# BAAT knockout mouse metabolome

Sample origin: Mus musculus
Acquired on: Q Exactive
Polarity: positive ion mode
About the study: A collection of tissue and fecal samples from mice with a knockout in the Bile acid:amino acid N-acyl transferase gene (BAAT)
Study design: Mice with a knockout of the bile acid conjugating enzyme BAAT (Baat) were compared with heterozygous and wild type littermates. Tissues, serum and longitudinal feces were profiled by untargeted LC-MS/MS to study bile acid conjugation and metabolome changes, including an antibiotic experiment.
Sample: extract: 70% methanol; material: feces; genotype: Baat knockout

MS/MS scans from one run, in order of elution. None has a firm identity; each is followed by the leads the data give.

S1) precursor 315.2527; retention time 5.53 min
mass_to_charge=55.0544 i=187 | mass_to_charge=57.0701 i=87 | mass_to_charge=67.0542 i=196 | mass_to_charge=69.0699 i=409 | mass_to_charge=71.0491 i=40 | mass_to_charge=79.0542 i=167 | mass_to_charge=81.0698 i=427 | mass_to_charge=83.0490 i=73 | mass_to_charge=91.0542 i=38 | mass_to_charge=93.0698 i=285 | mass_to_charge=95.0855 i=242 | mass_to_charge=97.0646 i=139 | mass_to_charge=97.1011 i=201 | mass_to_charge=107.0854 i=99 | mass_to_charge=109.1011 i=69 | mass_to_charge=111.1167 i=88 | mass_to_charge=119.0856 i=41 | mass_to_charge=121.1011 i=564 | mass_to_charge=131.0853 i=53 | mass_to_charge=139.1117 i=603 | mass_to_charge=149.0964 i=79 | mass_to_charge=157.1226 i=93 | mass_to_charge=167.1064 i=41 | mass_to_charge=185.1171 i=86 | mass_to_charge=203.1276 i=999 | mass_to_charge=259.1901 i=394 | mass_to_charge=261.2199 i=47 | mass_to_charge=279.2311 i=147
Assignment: [M+H]+ of C18H34O4, probably Dibutyl sebacate, CCCCOC(=O)CCCCCCCCC(=O)OCCCC. (p = 0.86).
Peak formulas, by exact mass: 279.2311 C18H31O2+ (loss of 2 H2O) | 259.1901 C14H27O4+ (piece *OC(=O)CCCCCCCCC(=O)OCCCC) | 203.1276 C10H19O4+ | 185.1171 C10H17O3+ | 167.1064 C10H15O2+ | 157.1226 C9H17O2+ (piece *CCCCC(=O)OCCCC) | 149.0964 C10H13O+ | 139.1117 C9H15O+ | 131.0853 C10H11+ | 121.1011 C9H13+ | 119.0856 C9H11+ | 111.1167 C8H15+ | 109.1011 C8H13+ | 107.0854 C8H11+ | 97.1011 C7H13+ | 97.0646 C6H9O+ | 95.0855 C7H11+ | 93.0698 C7H9+ | 83.0490 C5H7O+ | 81.0698 C6H9+ | 79.0542 C6H7+ | 71.0491 C4H7O+ | 69.0699 C5H9+ | 67.0542 C5H7+ | 57.0701 C4H9+ (piece *CCCC) | 55.0544 C4H7+
Structure candidates for C18H34O4 [M+H]+, most likely first: 0.86 Dibutyl sebacate, CCCCOC(=O)CCCCCCCCC(=O)OCCCC | 0.14 not listed

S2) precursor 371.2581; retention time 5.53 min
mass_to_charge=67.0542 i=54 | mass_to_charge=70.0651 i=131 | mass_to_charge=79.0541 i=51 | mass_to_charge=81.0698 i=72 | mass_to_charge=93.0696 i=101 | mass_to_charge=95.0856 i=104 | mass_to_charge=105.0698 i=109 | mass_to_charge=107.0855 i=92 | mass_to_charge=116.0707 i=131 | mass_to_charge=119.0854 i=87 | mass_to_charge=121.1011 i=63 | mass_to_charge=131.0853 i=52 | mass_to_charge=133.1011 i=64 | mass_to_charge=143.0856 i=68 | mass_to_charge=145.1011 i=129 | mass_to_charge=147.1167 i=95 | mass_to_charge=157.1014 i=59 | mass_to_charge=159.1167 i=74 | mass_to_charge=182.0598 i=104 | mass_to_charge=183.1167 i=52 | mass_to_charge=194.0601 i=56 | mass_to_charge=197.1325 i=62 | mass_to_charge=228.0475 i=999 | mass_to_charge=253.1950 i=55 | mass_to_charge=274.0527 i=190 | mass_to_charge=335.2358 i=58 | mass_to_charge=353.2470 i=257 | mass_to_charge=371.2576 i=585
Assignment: Mass differences fit H2O to 353.2470. By mass alone: 159.1167 C12H15+, 157.1014 C12H13+, 147.1167 C11H15+, 145.1011 C11H13+, 143.0856 C11H11+, 133.1011 C10H13+, 131.0853 C10H11+, 121.1011 C9H13+, 119.0854 C9H11+, 116.0707 C5H10NO2+, 107.0855 C8H11+, 105.0698 C8H9+, 95.0856 C7H11+, 93.0696 C7H9+, 81.0698 C6H9+, 79.0541 C6H7+, 70.0651 C4H8N+, 67.0542 C5H7+. No formula scored well. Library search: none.

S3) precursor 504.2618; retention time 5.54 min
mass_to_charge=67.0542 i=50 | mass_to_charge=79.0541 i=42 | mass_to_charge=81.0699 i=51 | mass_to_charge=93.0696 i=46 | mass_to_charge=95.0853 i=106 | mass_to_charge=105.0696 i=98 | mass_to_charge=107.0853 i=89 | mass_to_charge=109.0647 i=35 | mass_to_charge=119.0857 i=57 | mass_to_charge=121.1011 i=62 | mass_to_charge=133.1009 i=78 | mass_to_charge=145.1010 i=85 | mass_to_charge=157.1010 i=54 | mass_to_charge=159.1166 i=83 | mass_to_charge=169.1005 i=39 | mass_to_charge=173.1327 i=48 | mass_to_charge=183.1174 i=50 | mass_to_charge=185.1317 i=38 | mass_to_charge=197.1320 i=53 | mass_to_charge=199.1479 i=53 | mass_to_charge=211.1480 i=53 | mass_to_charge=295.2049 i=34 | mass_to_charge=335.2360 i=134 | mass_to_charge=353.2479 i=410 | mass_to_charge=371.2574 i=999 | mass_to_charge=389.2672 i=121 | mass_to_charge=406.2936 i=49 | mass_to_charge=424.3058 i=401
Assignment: The ion is C24H42NO8S+. Much of the strong signal is not assigned to this ion.

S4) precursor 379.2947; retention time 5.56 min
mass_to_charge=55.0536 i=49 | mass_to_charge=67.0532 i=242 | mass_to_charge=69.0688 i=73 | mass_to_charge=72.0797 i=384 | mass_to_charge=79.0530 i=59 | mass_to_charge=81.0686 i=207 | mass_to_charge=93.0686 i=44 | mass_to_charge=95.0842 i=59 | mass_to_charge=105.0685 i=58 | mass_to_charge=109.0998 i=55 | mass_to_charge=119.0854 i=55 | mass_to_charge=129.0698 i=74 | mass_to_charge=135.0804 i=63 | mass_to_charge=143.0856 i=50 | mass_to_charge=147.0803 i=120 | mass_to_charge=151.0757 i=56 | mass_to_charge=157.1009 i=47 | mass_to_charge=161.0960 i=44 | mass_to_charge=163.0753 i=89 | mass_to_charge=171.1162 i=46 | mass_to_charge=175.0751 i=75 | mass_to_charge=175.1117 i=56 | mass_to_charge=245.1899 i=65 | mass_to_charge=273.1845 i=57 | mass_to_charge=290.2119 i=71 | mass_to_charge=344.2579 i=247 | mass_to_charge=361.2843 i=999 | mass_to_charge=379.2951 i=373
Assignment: Likely formula C22H38N2O3 ([M+H]+, ion C22H39N2O3+). (p = 0.74).
Peak formulas, by exact mass: 379.2951 precursor | 361.2843 C22H37N2O2+ (loss of H2O) | 344.2579 C22H34NO2+ (loss of H2O + NH3) | 290.2119 C18H28NO2+ (loss of C4H11NO) | 245.1899 C17H25O+ | 175.1117 C12H15O+ | 175.0751 C11H11O2+ | 171.1162 C13H15+ | 163.0753 C10H11O2+ | 161.0960 C11H13O+ | 157.1009 C12H13+ | 151.0757 C9H11O2+ | 147.0803 C10H11O+ | 143.0856 C11H11+ | 135.0804 C9H11O+ | 129.0698 C10H9+ | 119.0854 C9H11+ | 69.0688 C5H9+ | 67.0532 C5H7+ | 55.0536 C4H7+

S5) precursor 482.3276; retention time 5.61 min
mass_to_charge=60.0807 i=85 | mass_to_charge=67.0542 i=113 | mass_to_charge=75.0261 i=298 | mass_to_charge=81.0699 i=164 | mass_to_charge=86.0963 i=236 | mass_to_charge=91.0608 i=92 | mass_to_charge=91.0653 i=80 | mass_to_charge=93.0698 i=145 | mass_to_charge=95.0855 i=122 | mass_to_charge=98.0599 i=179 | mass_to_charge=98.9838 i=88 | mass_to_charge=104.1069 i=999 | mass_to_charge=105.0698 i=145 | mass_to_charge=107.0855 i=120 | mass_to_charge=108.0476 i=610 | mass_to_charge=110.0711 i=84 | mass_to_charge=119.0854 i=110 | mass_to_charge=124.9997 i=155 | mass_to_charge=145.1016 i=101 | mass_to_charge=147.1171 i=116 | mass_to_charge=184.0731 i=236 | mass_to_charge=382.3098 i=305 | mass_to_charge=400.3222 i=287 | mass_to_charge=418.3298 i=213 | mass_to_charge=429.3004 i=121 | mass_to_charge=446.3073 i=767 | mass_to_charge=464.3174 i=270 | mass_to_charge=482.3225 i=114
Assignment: Tentative composition C27H48NO4S+. This scan alone may not settle the call. (p = 0.68).
Peak formulas, by exact mass: 446.3073 C27H44NO2S+ (loss of 2 H2O) | 382.3098 C26H40NO+ | 184.0731 C9H12O4+• | 147.1171 C11H15+ | 145.1016 C11H13+ | 119.0854 C9H11+ | 108.0476 C3H10NOS+ | 107.0855 C8H11+ | 105.0698 C8H9+ | 104.1069 C5H14NO+ | 98.0599 C5H8NO+ | 95.0855 C7H11+ | 93.0698 C7H9+ | 86.0963 C5H12N+ | 81.0699 C6H9+ | 75.0261 C3H7S+ | 67.0542 C5H7+ | 60.0807 C3H10N+
Structure candidates for C27H47NO4S [M+H]+, most likely first: 0.17 CC(CCC(=O)NCCS(C)=O)C1CCC2C3C(O)CC4CC(O)CCC4(C)C3CCC12C | 0.07 CC(CCC(=O)NCCS(C)=O)C1CCC2C3CCC4CC(O)CCC4(C)C3CC(O)C12C | 0.04 CC(CCC(=O)NCCS(C)=O)C1CCC2C3CC(O)C4CC(O)CCC4(C)C3CCC12C (in silico) | 0.72 not listed

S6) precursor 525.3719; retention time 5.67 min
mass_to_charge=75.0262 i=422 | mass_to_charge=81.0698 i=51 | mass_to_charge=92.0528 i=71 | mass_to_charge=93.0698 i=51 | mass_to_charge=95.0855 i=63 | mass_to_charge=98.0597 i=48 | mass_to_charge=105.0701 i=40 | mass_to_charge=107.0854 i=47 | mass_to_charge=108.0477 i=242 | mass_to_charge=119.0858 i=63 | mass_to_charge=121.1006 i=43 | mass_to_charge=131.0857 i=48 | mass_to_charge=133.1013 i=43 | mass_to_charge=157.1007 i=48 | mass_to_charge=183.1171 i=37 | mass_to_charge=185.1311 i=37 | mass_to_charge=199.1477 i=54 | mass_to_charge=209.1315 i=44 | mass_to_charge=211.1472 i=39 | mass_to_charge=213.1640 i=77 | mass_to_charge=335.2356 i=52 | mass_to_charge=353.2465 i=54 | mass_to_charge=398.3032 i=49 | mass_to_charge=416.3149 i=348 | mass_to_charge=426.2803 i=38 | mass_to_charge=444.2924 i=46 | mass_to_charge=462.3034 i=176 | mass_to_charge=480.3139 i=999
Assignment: Tentative composition C29H53N2O4S+. Another ion of the same compound would help confirm this. (p = 0.56).
Peak formulas, by exact mass: 480.3139 C27H46NO4S+ (loss of C2H7N) | 462.3034 C27H44NO3S+ (loss of C2H9NO) | 444.2924 C27H42NO2S+ (loss of C2H11NO2) | 416.3149 C26H42NO3+ | 353.2465 C16H37N2O4S+ | 335.2356 C16H35N2O3S+ | 213.1640 C16H21+ | 199.1477 C15H19+ | 157.1007 C12H13+ | 133.1013 C10H13+ | 131.0857 C10H11+ | 121.1006 C9H13+ | 119.0858 C9H11+ | 108.0477 C3H10NOS+ | 107.0854 C8H11+ | 98.0597 C5H8NO+ | 95.0855 C7H11+ | 93.0698 C7H9+ | 92.0528 C3H10NS+ | 81.0698 C6H9+ | 75.0262 C3H7S+

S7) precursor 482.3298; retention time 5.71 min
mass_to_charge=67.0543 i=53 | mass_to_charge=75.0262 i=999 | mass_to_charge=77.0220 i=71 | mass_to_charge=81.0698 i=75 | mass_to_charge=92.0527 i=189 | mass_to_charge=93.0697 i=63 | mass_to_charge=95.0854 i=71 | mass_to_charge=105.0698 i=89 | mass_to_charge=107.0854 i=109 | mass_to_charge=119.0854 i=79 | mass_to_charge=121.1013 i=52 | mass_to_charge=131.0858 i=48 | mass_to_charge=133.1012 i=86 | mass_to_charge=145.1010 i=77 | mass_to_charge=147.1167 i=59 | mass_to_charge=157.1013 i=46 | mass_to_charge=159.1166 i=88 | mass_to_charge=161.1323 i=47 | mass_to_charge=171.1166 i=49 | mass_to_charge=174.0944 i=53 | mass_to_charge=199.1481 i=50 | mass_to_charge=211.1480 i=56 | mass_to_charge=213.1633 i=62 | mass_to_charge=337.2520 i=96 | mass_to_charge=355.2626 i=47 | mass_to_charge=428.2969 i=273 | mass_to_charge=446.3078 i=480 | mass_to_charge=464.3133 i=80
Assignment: [M+H]+ of C27H47NO4S; best candidate, uncertain: CSCCNC(=O)CCC(C)C1CCC2C3C(O)C(O)C4CC(O)CCC4(C)C3CCC12C. (p = 0.55).
Peak formulas, by exact mass: 446.3078 C27H44NO2S+ (loss of 2 H2O) | 428.2969 C27H42NOS+ (loss of 3 H2O) | 355.2626 C24H35O2+ | 337.2520 C24H33O+ | 213.1633 C16H21+ | 211.1480 C16H19+ | 199.1481 C15H19+ | 174.0944 C8H16NOS+ | 171.1166 C13H15+ | 161.1323 C12H17+ | 159.1166 C12H15+ | 157.1013 C12H13+ | 147.1167 C11H15+ | 145.1010 C11H13+ | 133.1012 C10H13+ | 131.0858 C10H11+ | 121.1013 C9H13+ | 119.0854 C9H11+ | 107.0854 C8H11+ | 105.0698 C8H9+ | 95.0854 C7H11+ | 93.0697 C7H9+ | 92.0527 C3H10NS+ | 81.0698 C6H9+ | 75.0262 C3H7S+ | 67.0543 C5H7+
Structure candidates for C27H47NO4S [M+H]+, most likely first: 0.55 CSCCNC(=O)CCC(C)C1CCC2C3C(O)C(O)C4CC(O)CCC4(C)C3CCC12C | 0.17 CSCCNC(=O)CCC(C)C1CCC2C3C(O)CC4CC(O)CCC4(C)C3CC(O)C12C | 0.28 not listed

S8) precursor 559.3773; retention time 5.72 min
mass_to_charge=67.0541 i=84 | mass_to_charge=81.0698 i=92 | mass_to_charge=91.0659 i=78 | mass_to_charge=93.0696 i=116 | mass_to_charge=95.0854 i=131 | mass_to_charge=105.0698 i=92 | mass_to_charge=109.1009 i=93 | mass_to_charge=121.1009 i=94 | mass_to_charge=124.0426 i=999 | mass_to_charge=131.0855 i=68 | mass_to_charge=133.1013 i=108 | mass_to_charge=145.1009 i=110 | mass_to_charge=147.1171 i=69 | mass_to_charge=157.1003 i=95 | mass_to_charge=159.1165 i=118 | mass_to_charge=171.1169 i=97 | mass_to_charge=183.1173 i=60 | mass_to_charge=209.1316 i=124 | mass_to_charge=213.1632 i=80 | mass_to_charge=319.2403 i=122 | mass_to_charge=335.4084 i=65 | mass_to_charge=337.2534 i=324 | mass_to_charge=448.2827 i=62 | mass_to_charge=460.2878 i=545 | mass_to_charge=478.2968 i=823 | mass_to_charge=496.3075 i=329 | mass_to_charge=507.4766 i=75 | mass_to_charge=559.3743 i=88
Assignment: Likely formula C29H51NO6S ([M+NH4]+, ion C29H55N2O6S+). (p = 0.87).
Peak formulas, by exact mass: 559.3743 precursor | 496.3075 C27H46NO5S+ (loss of C2H9NO) | 478.2968 C27H44NO4S+ (loss of C2H11NO2) | 460.2878 C27H42NO3S+ (loss of C2H13NO3) | 319.2403 C16H35N2O2S+ | 213.1632 C16H21+ | 183.1173 C14H15+ | 171.1169 C13H15+ | 159.1165 C12H15+ | 157.1003 C12H13+ | 147.1171 C11H15+ | 145.1009 C11H13+ | 133.1013 C10H13+ | 131.0855 C10H11+ | 124.0426 C3H10NO2S+ | 121.1009 C9H13+ | 109.1009 C8H13+ | 105.0698 C8H9+ | 95.0854 C7H11+ | 93.0696 C7H9+ | 81.0698 C6H9+ | 67.0541 C5H7+

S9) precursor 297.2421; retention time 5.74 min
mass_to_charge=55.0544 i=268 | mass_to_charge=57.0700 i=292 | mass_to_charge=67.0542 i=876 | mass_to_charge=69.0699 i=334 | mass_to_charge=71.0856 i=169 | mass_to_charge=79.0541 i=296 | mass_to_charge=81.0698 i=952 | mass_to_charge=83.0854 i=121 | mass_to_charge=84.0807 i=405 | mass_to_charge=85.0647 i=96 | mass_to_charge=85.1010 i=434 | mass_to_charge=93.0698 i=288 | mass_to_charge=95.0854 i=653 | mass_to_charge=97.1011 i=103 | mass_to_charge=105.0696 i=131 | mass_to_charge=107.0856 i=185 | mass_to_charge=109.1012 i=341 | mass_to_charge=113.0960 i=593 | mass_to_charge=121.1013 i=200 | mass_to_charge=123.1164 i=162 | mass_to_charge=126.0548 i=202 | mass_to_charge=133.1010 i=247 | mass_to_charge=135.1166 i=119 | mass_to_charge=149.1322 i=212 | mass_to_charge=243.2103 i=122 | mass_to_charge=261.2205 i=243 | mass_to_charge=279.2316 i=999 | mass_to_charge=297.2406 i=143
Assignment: Mass differences fit H2O to 279.2316, 2 H2O to 261.2205, 3 H2O to 243.2103. By mass alone: 149.1322 C11H17+, 135.1166 C10H15+, 123.1164 C9H15+, 121.1013 C9H13+, 113.0960 C7H13O+, 109.1012 C8H13+, 107.0856 C8H11+, 97.1011 C7H13+, 95.0854 C7H11+, 93.0698 C7H9+, 85.1010 C6H13+, 85.0647 C5H9O+, 84.0807 C5H10N+, 83.0854 C6H11+, 81.0698 C6H9+, 79.0541 C6H7+, 71.0856 C5H11+, 69.0699 C5H9+, 67.0542 C5H7+, 57.0700 C4H9+, 55.0544 C4H7+. No formula scored well. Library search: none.

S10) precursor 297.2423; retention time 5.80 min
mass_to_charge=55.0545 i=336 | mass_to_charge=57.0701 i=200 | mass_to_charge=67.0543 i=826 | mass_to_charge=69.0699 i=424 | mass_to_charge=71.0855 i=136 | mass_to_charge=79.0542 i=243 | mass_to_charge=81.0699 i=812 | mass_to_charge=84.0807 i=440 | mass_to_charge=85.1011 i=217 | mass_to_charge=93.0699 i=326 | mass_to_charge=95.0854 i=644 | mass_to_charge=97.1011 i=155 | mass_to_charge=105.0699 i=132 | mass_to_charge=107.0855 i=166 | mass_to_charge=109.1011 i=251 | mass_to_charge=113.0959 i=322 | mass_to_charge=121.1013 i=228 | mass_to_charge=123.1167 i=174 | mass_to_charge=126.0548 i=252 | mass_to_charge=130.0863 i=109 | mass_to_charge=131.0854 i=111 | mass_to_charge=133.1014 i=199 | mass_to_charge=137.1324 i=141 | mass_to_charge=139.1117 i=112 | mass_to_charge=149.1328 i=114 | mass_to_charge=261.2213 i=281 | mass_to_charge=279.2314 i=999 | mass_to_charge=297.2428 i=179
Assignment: Mass differences fit H2O to 279.2314, 2 H2O to 261.2213. By mass alone: 149.1328 C11H17+, 139.1117 C9H15O+, 137.1324 C10H17+, 123.1167 C9H15+, 121.1013 C9H13+, 113.0959 C7H13O+, 109.1011 C8H13+, 107.0855 C8H11+, 97.1011 C7H13+, 95.0854 C7H11+, 93.0699 C7H9+, 85.1011 C6H13+, 84.0807 C5H10N+, 81.0699 C6H9+, 79.0542 C6H7+, 71.0855 C5H11+, 69.0699 C5H9+, 67.0543 C5H7+, 57.0701 C4H9+, 55.0545 C4H7+. No formula scored well. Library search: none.

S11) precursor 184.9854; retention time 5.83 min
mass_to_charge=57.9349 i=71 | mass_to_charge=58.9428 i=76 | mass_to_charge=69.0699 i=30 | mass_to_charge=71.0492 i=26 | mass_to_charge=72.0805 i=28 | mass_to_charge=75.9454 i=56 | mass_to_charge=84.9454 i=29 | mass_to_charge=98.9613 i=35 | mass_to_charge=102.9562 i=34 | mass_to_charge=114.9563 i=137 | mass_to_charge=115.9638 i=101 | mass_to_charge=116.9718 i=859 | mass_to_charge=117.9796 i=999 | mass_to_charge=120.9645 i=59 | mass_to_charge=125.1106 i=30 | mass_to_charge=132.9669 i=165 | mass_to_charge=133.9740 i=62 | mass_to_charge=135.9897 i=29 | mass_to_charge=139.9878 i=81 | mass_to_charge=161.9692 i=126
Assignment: Likely inorganic or metal-containing ion. (p = 0.80)

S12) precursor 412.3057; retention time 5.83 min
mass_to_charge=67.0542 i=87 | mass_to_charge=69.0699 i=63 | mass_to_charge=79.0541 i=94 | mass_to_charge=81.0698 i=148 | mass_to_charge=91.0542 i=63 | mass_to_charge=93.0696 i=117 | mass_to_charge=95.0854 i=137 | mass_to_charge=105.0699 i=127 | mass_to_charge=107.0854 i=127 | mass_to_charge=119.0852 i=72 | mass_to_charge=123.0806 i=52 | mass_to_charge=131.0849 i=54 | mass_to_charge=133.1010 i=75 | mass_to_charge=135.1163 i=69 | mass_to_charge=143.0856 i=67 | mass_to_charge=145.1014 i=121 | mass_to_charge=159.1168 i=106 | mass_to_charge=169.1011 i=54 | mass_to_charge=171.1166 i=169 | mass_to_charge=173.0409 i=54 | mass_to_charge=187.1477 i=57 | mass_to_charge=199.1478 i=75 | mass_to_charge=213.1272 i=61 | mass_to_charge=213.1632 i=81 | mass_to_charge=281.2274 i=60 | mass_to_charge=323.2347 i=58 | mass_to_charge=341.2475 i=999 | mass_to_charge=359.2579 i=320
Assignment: [M+NH4]+ of C23H38O5; best candidate, uncertain: Norcholic acid, CC(CC(=O)O)C1CCC2C3C(O)CC4CC(O)CCC4(C)C3CC(O)C12C. (p = 0.51).
Peak formulas, by exact mass: 359.2579 C23H35O3+ (loss of 2 H2O + NH3) | 341.2475 C23H33O2+ (loss of H9NO3) | 213.1632 C16H21+ | 213.1272 C15H17O+ | 199.1478 C15H19+ | 187.1477 C14H19+ | 171.1166 C13H15+ | 169.1011 C13H13+ | 159.1168 C12H15+ | 145.1014 C11H13+ | 143.0856 C11H11+ | 135.1163 C10H15+ | 133.1010 C10H13+ | 131.0849 C10H11+ | 123.0806 C8H11O+ | 119.0852 C9H11+ | 107.0854 C8H11+ | 105.0699 C8H9+ | 95.0854 C7H11+ | 93.0696 C7H9+ | 91.0542 C7H7+ | 81.0698 C6H9+ | 79.0541 C6H7+ | 69.0699 C5H9+ | 67.0542 C5H7+
Structure candidates for C23H38O5 [M+NH4]+, most likely first: 0.51 Norcholic acid, CC(CC(=O)O)C1CCC2C3C(O)CC4CC(O)CCC4(C)C3CC(O)C12C | 0.08 CC(CCC(=O)O)C1CCC2C1C(O)CC1C2C(O)CC2CC(O)CCC21C | 0.05 CC(CCC(=O)O)C1CCC2C3C(O)CC4CC(O)CCC4C3CC(O)C12C | 0.04 Noravicholic acid, CC(CC(=O)O)C1C(O)CC2C3C(O)CC4CC(O)CCC4(C)C3CCC21C | 0.04 CC(CCC(=O)O)C1C(O)CC2C1CCC1C2C(O)CC2CC(O)CCC21C | 0.28 not listed

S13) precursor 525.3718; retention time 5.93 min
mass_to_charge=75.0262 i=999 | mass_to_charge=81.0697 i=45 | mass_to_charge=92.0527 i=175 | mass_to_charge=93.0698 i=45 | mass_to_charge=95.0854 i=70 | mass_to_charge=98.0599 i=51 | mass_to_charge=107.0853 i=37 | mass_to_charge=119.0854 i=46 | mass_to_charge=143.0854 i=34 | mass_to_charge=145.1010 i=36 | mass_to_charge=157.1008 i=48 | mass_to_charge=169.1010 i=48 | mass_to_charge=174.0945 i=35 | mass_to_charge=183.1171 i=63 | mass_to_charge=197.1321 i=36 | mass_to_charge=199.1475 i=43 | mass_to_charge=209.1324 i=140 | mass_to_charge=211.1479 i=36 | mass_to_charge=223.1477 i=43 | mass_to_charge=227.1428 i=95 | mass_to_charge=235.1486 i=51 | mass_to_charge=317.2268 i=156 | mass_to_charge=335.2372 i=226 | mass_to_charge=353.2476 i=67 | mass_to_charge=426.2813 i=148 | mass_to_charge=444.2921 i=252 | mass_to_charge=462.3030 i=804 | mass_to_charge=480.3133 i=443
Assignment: Mass differences fit C2H7N to 480.3133. Ranked ion formulas (unconfirmed): C29H53N2O4S+ 0.52. Assuming C29H53N2O4S+: peaks explained: 480.3133 C27H46NO4S+, 462.3030 C27H44NO3S+, 444.2921 C27H42NO2S+, 426.2813 C27H40NOS+, 353.2476 C16H37N2O4S+, 235.1486 C18H19+, 227.1428 C16H19O+, 199.1475 C15H19+, 183.1171 C14H15+, 169.1010 C13H13+, 157.1008 C12H13+, 119.0854 C9H11+, 98.0599 C5H8NO+, 95.0854 C7H11+, 93.0698 C7H9+, 92.0527 C3H10NS+, 81.0697 C6H9+, 75.0262 C3H7S+. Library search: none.

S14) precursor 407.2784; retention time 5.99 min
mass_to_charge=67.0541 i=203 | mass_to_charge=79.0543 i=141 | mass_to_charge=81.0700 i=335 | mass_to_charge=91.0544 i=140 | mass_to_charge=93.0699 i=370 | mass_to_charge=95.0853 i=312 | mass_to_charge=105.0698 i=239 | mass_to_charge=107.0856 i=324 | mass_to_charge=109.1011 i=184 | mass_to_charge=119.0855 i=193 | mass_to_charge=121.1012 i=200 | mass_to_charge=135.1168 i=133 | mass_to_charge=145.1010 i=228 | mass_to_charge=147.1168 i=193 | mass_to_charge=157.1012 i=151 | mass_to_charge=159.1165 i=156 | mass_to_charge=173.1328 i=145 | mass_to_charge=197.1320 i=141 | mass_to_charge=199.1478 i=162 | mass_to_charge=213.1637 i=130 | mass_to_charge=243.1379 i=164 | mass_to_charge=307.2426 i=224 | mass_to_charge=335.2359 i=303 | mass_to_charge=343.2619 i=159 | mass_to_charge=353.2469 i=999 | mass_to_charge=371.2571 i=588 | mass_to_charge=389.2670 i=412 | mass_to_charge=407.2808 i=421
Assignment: Likely formula C24H38O5 ([M+H]+, ion C24H39O5+). (p = 0.85).
Peak formulas, by exact mass: 407.2808 precursor | 371.2571 C24H35O3+ (loss of 2 H2O) | 353.2469 C24H33O2+ (loss of 3 H2O) | 343.2619 C23H35O2+ (loss of CH2O2 + H2O) | 335.2359 C24H31O+ (loss of H8O4) | 307.2426 C23H31+ | 213.1637 C16H21+ | 199.1478 C15H19+ | 197.1320 C15H17+ | 173.1328 C13H17+ | 159.1165 C12H15+ | 157.1012 C12H13+ | 147.1168 C11H15+ | 145.1010 C11H13+ | 135.1168 C10H15+ | 121.1012 C9H13+ | 119.0855 C9H11+ | 109.1011 C8H13+ | 107.0856 C8H11+ | 105.0698 C8H9+ | 95.0853 C7H11+ | 93.0699 C7H9+ | 91.0544 C7H7+ | 81.0700 C6H9+ | 79.0543 C6H7+ | 67.0541 C5H7+
Structure candidates for C24H38O5 [M+H]+, most likely first: 0.05 CC(CCC(=O)O)C1CCC2C3C(=O)C(O)C4CC(O)CCC4(C)C3CCC12C | 0.04 3alpha,12beta-Dihydroxy-11-oxo-5beta-cholan-24-oic Acid, CC(CCC(=O)O)C1CCC2C3CCC4CC(O)CCC4(C)C3C(=O)C(O)C12C | 0.03 CC(CCC(=O)O)C1CCC2C3C(=O)CC4CC(O)CCC4(C)C3C(O)CC12C | 0.03 CC12CCC(O)CC1C(=O)CC1C2CCC2(C)C(C(CO)CCC(=O)O)CCC12 (in silico) | 0.85 not listed

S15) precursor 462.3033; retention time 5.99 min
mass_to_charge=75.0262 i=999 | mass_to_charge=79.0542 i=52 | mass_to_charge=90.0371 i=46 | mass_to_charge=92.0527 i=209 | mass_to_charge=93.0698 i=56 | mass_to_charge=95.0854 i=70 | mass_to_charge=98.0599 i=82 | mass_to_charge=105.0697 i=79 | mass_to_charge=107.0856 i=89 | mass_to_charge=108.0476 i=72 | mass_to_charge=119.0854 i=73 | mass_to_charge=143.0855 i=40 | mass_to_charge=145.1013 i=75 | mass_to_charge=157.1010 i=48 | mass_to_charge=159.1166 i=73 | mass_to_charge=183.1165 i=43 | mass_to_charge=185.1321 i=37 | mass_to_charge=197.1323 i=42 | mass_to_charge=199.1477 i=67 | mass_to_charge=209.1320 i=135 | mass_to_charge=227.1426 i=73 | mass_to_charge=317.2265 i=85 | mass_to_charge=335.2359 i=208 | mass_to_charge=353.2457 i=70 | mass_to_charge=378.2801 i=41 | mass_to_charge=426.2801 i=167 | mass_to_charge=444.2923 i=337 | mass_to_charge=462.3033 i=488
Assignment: Tentative composition C27H44NO3S+. (p = 0.51).
Peak formulas, by exact mass: 462.3033 precursor | 444.2923 C27H42NO2S+ (loss of H2O) | 378.2801 C26H36NO+ (loss of CH8O2S) | 335.2359 C24H31O+ | 317.2265 C24H29+ | 227.1426 C16H19O+ | 209.1320 C16H17+ | 199.1477 C15H19+ | 197.1323 C15H17+ | 183.1165 C14H15+ | 159.1166 C12H15+ | 157.1010 C12H13+ | 145.1013 C11H13+ | 143.0855 C11H11+ | 119.0854 C9H11+ | 108.0476 C3H10NOS+ | 107.0856 C8H11+ | 105.0697 C8H9+ | 98.0599 C5H8NO+ | 95.0854 C7H11+ | 93.0698 C7H9+ | 92.0527 C3H10NS+ | 90.0371 C3H8NS+ | 79.0542 C6H7+ | 75.0262 C3H7S+
